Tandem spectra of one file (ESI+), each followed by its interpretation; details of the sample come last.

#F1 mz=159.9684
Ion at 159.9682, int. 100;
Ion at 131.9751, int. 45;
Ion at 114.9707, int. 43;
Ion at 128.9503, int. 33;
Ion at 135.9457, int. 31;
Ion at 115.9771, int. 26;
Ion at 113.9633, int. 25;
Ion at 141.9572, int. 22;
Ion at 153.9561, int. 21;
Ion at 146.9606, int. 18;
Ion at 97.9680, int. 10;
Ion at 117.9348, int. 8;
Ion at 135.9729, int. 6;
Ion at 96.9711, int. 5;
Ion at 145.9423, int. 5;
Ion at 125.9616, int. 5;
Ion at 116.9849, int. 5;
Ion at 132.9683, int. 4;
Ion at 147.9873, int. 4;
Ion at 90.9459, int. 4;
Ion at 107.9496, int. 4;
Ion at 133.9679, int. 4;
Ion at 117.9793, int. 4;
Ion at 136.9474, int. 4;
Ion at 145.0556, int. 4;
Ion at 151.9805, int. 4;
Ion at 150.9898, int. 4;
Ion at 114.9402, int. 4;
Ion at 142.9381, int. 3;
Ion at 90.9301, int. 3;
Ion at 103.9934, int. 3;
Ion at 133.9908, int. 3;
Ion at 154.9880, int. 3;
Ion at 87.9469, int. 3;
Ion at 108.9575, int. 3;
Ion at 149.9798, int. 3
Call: Likely inorganic or metal-containing ion. Confidence 0.80. Elutes at 14.8 min.

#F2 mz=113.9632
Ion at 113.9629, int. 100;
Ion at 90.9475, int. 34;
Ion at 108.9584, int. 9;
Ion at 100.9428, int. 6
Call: Likely inorganic or metal-containing ion. Confidence 0.80. Elutes at 14.9 min.

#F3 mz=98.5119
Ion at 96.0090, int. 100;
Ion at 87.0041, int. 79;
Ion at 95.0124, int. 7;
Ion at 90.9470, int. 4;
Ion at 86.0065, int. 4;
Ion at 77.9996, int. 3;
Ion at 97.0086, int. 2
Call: No annotation. Elutes at 14.9 min.

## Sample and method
Organism or sample type: Mus musculus
Instrument: maXis
Sample: treatment: Streptococcus with saline; material: feces
Title: CalTech murine model autism study
